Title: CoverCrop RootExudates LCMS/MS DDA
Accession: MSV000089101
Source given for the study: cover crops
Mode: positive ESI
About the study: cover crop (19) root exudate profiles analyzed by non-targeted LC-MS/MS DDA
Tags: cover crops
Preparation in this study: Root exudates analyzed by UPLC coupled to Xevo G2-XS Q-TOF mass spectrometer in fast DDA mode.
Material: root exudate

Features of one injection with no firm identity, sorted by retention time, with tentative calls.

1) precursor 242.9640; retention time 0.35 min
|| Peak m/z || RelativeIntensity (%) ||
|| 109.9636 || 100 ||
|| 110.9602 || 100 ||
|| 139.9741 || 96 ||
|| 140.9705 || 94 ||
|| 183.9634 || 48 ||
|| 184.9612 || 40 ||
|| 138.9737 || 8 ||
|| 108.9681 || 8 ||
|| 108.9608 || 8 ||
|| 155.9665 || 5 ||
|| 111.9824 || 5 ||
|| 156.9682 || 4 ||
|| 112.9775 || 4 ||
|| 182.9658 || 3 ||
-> Likely inorganic or metal-containing ion.

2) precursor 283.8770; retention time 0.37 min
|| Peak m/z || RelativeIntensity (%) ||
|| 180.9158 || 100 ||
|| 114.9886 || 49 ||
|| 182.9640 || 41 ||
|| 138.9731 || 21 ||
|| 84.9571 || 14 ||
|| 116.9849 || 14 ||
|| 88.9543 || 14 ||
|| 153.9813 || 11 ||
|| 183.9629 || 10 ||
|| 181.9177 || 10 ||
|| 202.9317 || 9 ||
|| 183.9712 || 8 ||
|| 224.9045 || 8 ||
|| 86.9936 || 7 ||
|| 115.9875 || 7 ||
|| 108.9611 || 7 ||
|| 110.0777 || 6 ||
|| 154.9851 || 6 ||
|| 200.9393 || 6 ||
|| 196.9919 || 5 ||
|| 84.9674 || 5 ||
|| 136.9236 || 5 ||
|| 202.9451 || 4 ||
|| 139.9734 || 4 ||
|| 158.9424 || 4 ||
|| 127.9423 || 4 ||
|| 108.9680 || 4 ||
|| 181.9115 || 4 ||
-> Likely inorganic or metal-containing ion.

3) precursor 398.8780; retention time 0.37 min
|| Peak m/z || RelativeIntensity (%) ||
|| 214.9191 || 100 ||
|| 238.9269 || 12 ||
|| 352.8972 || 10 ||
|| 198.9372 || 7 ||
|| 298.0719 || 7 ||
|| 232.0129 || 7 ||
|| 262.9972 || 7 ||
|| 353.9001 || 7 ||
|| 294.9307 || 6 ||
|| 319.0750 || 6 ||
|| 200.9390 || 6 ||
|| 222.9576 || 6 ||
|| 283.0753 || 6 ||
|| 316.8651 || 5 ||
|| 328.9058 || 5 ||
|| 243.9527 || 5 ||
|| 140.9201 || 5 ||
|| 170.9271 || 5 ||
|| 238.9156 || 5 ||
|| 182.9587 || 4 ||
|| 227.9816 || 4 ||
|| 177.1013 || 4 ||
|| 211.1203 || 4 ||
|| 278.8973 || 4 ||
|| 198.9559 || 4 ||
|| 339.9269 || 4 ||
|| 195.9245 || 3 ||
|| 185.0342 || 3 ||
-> Likely inorganic or metal-containing ion.

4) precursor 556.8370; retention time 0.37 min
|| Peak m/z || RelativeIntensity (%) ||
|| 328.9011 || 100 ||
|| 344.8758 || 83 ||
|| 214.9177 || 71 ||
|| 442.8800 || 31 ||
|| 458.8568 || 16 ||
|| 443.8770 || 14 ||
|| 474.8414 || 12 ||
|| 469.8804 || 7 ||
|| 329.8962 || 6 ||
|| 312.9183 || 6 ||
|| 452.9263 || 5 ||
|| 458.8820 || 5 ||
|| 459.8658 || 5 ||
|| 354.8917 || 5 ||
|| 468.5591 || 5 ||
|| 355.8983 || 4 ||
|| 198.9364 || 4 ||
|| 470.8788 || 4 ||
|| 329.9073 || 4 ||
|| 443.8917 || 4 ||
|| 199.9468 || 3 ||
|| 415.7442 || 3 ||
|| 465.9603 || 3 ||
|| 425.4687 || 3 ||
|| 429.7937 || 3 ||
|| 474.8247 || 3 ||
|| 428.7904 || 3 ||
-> Likely inorganic or metal-containing ion.

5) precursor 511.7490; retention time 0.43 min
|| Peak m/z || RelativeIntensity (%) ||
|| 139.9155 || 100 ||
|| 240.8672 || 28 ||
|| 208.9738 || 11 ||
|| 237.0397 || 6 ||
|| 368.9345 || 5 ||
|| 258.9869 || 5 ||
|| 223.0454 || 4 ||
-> Likely inorganic or metal-containing ion.

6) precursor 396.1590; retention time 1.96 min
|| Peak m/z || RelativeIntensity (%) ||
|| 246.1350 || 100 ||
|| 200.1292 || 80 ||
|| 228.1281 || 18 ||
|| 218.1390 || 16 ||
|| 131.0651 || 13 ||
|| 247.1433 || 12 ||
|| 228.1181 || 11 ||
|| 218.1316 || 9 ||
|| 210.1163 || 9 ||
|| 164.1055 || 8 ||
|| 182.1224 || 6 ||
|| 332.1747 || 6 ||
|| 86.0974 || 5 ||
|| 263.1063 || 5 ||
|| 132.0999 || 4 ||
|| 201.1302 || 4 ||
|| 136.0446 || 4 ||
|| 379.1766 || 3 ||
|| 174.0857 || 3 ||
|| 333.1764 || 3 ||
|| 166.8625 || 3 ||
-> Tentatively CCCCn1c(CCC(=O)O)nc2cc(S(=O)(=O)N3CCOCC3)ccc21 (C18H25N3O5S, [M+H]+). A better scan would help confirm this.
Structure candidates for C18H25N3O5S [M+H]+, most likely first: CCCCn1c(CCC(=O)O)nc2cc(S(=O)(=O)N3CCOCC3)ccc21, p=0.65; other, p=0.35
Annotated peaks: 263.1063 C10H19N2O4S+; 247.1433 C14H19N2O2+; 246.1350 C11H20NO5+; 218.1390 C10H20NO4+; 218.1316 C9H20N3OS+; 210.1163 C8H20NO3S+; 200.1292 C10H18NO3+; 164.1055 C10H14NO+; 131.0651 C5H11N2S+; 86.0974 C5H12N+

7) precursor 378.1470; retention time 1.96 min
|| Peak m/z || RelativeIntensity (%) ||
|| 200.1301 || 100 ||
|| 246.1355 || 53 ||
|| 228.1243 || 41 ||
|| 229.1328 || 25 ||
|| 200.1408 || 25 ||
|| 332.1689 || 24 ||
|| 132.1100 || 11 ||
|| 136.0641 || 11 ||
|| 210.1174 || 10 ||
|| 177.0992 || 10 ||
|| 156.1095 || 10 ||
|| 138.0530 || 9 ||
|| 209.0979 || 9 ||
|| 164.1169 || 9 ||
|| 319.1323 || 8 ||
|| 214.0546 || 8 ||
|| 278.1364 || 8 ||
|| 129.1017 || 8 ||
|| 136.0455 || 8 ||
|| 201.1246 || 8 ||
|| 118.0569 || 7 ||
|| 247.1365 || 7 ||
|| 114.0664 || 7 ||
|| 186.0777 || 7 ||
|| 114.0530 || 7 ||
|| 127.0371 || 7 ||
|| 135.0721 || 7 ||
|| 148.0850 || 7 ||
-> Ion formula probably C18H24N3O4S+. Another ion of the same compound would help confirm this.
Annotated peaks: 278.1364 C15H20NO4+; 229.1328 C14H17N2O+; 228.1243 C11H18NO4+; 214.0546 C9H12NO3S+; 201.1246 C9H17N2O3+; 186.0777 C8H12NO4+; 164.1169 C9H14N3+; 129.1017 C6H13N2O+; 114.0664 C4H8N3O+

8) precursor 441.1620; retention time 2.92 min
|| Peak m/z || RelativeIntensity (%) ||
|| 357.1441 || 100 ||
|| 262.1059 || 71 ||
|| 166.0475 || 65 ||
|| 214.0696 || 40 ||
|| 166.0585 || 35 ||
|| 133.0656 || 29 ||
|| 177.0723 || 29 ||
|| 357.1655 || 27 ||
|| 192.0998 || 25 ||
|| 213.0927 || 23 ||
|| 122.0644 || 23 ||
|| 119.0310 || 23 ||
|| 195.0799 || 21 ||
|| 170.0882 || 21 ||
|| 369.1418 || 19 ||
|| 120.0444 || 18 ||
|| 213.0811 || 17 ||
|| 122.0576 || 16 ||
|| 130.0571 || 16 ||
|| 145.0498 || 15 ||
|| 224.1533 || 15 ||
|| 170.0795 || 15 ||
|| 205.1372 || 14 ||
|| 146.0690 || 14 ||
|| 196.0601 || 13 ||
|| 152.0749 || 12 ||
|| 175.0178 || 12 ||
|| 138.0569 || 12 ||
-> Tentatively Aminopterin, Nc1nc(N)c2nc(CNc3ccc(C(=O)NC(CCC(=O)O)C(=O)O)cc3)cnc2n1 (C19H20N8O5, [M+H]+).
Structure candidates for C19H20N8O5 [M+H]+, most likely first: Aminopterin, Nc1nc(N)c2nc(CNc3ccc(C(=O)NC(CCC(=O)O)C(=O)O)cc3)cnc2n1, p=0.62; other, p=0.38
Annotated peaks: 369.1418 C16H17N8O3+; 357.1655 C17H21N6O3+; 357.1441 C15H17N8O3+; 192.0998 C7H10N7+; 133.0656 C9H9O+; 120.0444 C7H6NO+
